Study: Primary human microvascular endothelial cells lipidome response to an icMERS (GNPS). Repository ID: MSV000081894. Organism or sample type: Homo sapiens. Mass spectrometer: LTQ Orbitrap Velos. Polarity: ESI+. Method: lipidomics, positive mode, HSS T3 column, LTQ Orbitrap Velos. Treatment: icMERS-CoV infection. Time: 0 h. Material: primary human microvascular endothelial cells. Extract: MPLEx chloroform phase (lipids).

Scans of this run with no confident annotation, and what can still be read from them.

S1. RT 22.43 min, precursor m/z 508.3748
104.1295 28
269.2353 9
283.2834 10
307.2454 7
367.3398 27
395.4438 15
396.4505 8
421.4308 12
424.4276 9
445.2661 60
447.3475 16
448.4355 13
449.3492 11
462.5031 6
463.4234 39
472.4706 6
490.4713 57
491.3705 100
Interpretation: Tentative composition C26H55NO6P+.

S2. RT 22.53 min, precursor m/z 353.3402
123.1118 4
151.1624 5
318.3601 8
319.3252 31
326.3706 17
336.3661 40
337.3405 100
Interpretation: Tentative composition C23H45O2+. A better scan would help confirm this. Much of the strong signal is not assigned to this ion.

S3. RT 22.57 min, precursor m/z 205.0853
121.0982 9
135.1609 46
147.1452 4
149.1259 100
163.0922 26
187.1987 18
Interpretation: Tentative composition C12H13O3+. A better scan would help confirm this. Much of the strong signal is not assigned to this ion.
